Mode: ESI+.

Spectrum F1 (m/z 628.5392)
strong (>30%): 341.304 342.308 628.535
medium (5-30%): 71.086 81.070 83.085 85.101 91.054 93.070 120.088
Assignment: By mass alone: 93.070 C7H9+, 91.054 C7H7+, 85.101 C6H13+, 83.085 C6H11+, 81.070 C6H9+, 71.086 C5H11+. Often a marker: 91.054 (benzyl or tropylium); isomers are possible.

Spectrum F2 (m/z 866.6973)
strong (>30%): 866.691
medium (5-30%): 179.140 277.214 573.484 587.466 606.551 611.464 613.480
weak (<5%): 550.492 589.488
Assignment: Unknown.

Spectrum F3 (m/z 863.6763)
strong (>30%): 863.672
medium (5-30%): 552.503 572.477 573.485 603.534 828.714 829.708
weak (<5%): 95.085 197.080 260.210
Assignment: Unassigned.

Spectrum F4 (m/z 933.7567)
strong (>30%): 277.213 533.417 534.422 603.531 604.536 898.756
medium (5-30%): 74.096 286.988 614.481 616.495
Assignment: By mass alone: 74.096 C4H12N+.

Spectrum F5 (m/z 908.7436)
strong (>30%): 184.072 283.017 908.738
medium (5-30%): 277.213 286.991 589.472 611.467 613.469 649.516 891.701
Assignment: Unassigned.

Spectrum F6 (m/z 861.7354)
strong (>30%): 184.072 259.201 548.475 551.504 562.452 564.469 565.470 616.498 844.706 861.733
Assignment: Mass differences fit NH3 to 844.706.

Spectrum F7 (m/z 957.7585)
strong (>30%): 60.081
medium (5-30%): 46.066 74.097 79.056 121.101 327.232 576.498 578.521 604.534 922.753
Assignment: By mass alone: 121.101 C9H13+, 74.097 C4H12N+, 60.081 C3H10N+, 46.066 C2H8N+.

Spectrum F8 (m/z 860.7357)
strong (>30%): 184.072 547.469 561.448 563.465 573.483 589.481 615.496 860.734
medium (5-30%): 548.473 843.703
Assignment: Not annotated.

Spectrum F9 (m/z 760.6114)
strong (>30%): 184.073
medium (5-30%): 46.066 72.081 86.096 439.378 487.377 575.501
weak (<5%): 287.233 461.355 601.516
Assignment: By mass alone: 86.096 C5H12N+, 72.081 C4H10N+, 46.066 C2H8N+.

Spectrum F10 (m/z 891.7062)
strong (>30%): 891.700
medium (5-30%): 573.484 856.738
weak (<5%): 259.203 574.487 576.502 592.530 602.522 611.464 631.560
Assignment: No confident match or formula.

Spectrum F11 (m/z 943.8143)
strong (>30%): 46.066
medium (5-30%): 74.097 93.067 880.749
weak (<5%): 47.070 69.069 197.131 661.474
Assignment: By mass alone: 74.097 C4H12N+, 46.066 C2H8N+.

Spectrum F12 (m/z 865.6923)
strong (>30%): 865.686 [C53H94NaO7+ (precursor)]
medium (5-30%): 576.499 605.550
weak (<5%): 127.112 [C8H15O+] 149.131 245.221 321.199 574.486 606.552 830.729
Assignment: Best ion formula, uncertain: C53H94NaO7+.

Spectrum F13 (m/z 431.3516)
strong (>30%): 57.070 [C4H9+] 85.102 [C6H13+] 90.977 167.070 [C9H11O3+]
medium (5-30%): 71.086 [C5H11+] 119.086 [C9H11+] 165.089 [C10H13O2+] 249.184 [C16H25O2+] 277.176 431.349 [C28H47O3+ (precursor)]
Assignment: Best ion formula, uncertain: C28H47O3+.

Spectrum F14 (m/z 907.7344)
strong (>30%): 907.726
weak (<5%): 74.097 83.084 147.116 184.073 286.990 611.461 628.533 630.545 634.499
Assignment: By mass alone: 147.116 C11H15+, 74.097 C4H12N+.

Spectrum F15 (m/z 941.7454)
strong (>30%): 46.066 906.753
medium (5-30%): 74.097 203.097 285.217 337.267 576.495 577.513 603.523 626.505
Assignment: By mass alone: 74.097 C4H12N+, 46.066 C2H8N+.

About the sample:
Organism or sample type: Homo sapiens
Instrument: 6545 Q-TOF LC/MS
Study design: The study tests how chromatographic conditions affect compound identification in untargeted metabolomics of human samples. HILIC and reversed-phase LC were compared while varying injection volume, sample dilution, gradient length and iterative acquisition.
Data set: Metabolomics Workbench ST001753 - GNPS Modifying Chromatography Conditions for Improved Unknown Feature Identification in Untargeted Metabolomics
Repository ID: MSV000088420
